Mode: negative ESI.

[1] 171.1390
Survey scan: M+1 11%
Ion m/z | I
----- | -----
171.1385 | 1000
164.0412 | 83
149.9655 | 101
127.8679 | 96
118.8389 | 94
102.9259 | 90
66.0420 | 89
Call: Tentative composition C10H19O2-. RT = 1.2 min CE 35.

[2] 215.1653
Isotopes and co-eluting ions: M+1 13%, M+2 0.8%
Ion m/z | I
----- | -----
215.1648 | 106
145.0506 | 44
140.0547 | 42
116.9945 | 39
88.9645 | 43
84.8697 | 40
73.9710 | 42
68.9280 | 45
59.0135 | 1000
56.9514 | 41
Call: [M-H]- of C12H24O3; a weak lead is 3-hydroxylauric acid, CCCCCCCCCC(O)CC(=O)O or something close to it. (p = 0.56). RT = 1.2 min CE 35.
Possible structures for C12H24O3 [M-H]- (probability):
  56% 3-hydroxylauric acid, CCCCCCCCCC(O)CC(=O)O
  44% not listed

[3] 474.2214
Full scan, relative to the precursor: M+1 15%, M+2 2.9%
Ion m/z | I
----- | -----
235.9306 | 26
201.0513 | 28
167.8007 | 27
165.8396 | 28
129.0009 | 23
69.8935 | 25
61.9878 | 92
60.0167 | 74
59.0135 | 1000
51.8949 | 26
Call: Tentative composition C26H33O8-. What was isolated is the M+1 isotope of that ion. (p = 0.88). RT = 1.2 min CE 35.

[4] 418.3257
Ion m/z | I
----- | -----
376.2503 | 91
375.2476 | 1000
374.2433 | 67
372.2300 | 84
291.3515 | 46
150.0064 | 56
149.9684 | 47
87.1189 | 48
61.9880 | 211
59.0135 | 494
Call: The ion is C23H45O6-. What was isolated is the M+1 isotope of that ion. The spectrum may be mixed. RT = 1.2 min CE 35.

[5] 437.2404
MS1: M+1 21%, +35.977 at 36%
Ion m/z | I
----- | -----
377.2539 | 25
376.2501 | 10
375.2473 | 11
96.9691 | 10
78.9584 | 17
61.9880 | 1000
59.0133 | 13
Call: Ranked ion formulas (unconfirmed): C21H33N4O6- (score 0.67, explains 74%). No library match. RT = 1.2 min CE 35.

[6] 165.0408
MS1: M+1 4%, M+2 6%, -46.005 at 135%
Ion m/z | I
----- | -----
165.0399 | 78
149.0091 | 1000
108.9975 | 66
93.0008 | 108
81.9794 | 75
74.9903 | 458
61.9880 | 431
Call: Tentative composition C5H9O6-. This scan alone may not settle the call. (p = 0.69). RT = 1.2 min CE 35.

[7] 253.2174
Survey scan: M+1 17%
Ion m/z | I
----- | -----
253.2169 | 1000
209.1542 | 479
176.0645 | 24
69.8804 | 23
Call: Ion C16H29O2-, likely [M-H]- of C16H30O2; structure open. (p = 0.76). RT = 1.2 min CE 35.

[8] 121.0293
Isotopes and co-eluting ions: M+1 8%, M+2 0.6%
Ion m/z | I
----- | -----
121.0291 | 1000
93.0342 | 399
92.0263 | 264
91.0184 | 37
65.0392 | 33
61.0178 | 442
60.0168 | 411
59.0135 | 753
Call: Neutral losses: CO to 93.0342. Ion C7H5O2-, likely [M-H]- of C7H6O2; structure open. RT = 1.2 min CE 35.

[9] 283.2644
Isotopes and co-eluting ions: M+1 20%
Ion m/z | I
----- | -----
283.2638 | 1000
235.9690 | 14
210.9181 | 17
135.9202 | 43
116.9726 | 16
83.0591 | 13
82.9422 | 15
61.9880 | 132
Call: Tentative composition C18H35O2-. RT = 1.2 min CE 35.

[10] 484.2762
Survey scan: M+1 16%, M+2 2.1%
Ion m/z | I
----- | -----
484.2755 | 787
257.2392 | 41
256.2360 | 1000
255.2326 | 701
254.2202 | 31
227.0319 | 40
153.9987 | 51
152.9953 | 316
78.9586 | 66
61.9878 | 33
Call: The ion is C22H44O9P-. Likely class: Glycerophospholipids. What was isolated is the M+1 isotope of that ion. (p = 0.97). RT = 1.2 min CE 35.

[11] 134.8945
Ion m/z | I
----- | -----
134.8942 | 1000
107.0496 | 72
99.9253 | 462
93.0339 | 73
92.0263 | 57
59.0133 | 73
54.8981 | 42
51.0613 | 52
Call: Formula: undetermined. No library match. RT = 1.3 min CE 35.

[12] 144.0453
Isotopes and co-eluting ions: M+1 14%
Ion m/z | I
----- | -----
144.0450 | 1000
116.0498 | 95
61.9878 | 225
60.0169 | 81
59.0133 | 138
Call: Neutral losses: CO to 116.0498. Tentative composition C9H6NO-. RT = 1.3 min CE 35.

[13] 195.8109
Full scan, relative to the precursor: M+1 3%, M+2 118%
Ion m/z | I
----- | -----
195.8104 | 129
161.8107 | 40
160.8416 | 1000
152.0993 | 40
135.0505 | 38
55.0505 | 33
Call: Likely inorganic or metal-containing ion. (p = 0.65). RT = 1.3 min CE 35.

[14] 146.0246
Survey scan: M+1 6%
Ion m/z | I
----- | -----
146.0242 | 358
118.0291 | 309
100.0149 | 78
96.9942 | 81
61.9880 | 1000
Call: Neutral losses: CO to 118.0291. Tentative composition C8H4NO2-. Some main peaks are unassigned, so the spectrum may be mixed. RT = 1.3 min CE 35.

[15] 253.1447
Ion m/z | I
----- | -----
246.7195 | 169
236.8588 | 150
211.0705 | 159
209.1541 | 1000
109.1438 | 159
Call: Neutral losses: CO2 to 209.1541. Ion C14H21O4-, likely [M-H]- of C14H22O4; structure open. (p = 0.77) The spectrum may be mixed. RT = 1.3 min CE 35.
Possible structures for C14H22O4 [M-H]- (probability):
  26% C=C1C(=O)OC(CCCCCCCC)C1C(=O)O
  3% 4-methyl-2-octyl-5-oxo-2H-furan-3-carboxylic acid, CCCCCCCCC1OC(=O)C(C)=C1C(=O)O
  71% not listed

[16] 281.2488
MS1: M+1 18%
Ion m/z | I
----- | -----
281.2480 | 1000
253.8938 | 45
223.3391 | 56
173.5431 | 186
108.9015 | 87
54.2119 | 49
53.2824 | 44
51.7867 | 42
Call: Tentative composition C18H33O2-. This scan alone may not settle the call. RT = 1.3 min CE 35.

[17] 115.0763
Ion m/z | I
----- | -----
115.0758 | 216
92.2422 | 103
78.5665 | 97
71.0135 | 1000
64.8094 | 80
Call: The ion is C6H11O2-. This scan alone may not settle the call. (p = 0.93) The spectrum may be mixed. RT = 1.3 min CE 35.

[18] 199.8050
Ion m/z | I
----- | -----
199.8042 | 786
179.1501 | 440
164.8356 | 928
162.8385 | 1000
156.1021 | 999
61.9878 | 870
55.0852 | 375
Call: Likely inorganic or metal-containing ion. (p = 0.80) The spectrum may be mixed. RT = 1.3 min CE 35.

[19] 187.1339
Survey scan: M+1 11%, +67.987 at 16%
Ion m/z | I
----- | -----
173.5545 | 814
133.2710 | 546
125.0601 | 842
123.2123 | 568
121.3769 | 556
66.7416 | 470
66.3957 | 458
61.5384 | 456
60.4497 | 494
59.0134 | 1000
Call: Assigned ions: 125.0601 C7H9O2-, 59.0134 C2H3O2-. Ion C10H19O3-, likely [M-H]- of C10H20O3; structure open. Some main peaks are unassigned, so the spectrum may be mixed. RT = 1.3 min CE 35.

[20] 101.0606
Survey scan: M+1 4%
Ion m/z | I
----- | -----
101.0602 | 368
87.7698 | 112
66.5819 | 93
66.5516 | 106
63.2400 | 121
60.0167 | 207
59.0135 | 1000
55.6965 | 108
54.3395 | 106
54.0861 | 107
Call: Neutral losses: C3H6 to 59.0135. Ion C5H9O2-, likely [M-H]- of C5H10O2; structure open. (p = 0.78). RT = 1.3 min CE 35.
Possible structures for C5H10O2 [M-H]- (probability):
  11% Propyl acetate, CCCOC(C)=O
  11% Isopropyl acetate, CC(=O)OC(C)C
  78% not listed

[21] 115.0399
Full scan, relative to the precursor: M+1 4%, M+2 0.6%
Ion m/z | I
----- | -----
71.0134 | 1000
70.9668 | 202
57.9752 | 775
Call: The ion is C5H7O3-. This scan alone may not settle the call. (p = 0.92). RT = 1.3 min CE 35.

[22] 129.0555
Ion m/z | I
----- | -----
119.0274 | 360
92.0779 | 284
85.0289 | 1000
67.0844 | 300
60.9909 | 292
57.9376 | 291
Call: The ion is C6H9O3-. This scan alone may not settle the call. Some main peaks are unassigned, so the spectrum may be mixed. The spectrum may be mixed. RT = 1.3 min CE 35.

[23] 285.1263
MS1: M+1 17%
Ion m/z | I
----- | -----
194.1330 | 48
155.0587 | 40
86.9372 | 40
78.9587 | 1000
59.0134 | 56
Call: Tentative composition C14H22O4P-. (p = 0.66). RT = 1.3 min CE 35.
Possible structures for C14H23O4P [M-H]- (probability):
  26% (4-octylphenyl) dihydrogen phosphate, CCCCCCCCc1ccc(OP(=O)(O)O)cc1
  74% not listed

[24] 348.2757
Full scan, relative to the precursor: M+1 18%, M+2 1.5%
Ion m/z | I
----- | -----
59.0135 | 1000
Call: The ion is C18H38NO5-. This scan alone may not settle the call. (p = 0.94). RT = 1.4 min CE 35.
Possible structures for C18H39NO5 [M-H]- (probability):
  12% 6-(dodecylamino)hexane-1,2,3,4,5-pentol, CCCCCCCCCCCCNCC(O)C(O)C(O)C(O)CO
  88% not listed

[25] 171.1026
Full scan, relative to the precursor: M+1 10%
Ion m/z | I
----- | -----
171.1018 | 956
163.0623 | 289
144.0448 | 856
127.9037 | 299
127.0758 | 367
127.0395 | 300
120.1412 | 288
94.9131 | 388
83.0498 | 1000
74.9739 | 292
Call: Tentative composition C9H15O3-. RT = 1.4 min CE 35.

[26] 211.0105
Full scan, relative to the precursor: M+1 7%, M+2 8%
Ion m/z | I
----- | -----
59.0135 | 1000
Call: Tentative composition C6H11O4S2-. This scan alone may not settle the call. (p = 0.89). RT = 1.4 min CE 35.

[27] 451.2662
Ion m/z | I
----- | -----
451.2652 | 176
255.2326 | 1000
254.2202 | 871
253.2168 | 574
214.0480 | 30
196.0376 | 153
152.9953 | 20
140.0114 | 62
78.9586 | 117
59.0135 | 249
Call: Likely the lipid LPE 16:1 (C21H42NO7P, [M-H]-). What was isolated is the M+1 isotope of that ion. (p = 0.79). RT = 1.4 min CE 35.

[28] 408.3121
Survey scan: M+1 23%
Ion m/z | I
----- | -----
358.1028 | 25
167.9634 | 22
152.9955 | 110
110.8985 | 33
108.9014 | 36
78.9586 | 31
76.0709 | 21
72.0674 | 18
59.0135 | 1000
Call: Tentative composition C24H42NO4-. This scan alone may not settle the call. (p = 0.80). RT = 1.4 min CE 35.

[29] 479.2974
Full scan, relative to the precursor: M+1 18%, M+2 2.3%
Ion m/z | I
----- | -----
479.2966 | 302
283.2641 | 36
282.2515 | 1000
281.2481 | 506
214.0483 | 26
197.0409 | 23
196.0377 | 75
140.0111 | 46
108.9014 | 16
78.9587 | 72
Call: The ion is C23H45NO7P-. What was isolated is the M+1 isotope of that ion. RT = 1.4 min CE 35.

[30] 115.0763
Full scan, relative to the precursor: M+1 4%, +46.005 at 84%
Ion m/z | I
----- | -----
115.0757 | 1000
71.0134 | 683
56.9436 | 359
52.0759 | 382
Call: The ion is C6H11O2-. This scan alone may not settle the call. RT = 1.4 min CE 35.

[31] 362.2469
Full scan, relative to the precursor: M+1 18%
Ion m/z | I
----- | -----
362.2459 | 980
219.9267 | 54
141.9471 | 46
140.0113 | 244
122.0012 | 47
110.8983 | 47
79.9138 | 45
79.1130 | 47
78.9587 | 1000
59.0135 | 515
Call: The ion is C18H37NO4P-. This scan alone may not settle the call. (p = 0.93). RT = 1.4 min CE 35.

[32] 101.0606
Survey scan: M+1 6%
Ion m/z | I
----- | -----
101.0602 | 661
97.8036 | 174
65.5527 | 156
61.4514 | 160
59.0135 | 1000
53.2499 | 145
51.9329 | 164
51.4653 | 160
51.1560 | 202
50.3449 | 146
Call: Neutral losses: C3H6 to 59.0135. Tentative composition C5H9O2-. This scan alone may not settle the call. RT = 1.4 min CE 35.

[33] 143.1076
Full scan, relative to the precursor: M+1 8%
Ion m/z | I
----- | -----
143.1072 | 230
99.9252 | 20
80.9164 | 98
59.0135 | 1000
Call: Ion C8H15O2-, likely [M-H]- of C8H16O2; structure open. (p = 0.79). RT = 1.4 min CE 35.
Possible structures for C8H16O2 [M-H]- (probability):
  9% Hexyl acetate, CCCCCCOC(C)=O
  9% octanoate, CCCCCCCC(=O)O
  82% not listed

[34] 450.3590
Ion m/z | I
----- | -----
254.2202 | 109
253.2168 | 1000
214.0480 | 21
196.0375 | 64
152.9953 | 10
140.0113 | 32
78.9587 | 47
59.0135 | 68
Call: The ion is C27H48NO4-. This scan alone may not settle the call. (p = 0.94) The spectrum may be mixed. RT = 1.4 min CE 35.

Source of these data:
Species: Vibrio cholerae
Mass spectrometer: Thermo Fusion Orbitrap
Study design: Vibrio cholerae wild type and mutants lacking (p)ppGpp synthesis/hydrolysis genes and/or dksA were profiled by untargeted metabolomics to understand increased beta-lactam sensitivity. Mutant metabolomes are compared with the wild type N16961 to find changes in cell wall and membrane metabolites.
Material: bacterial cells
Strain: N16961 background
Method: hilic neg
Sample: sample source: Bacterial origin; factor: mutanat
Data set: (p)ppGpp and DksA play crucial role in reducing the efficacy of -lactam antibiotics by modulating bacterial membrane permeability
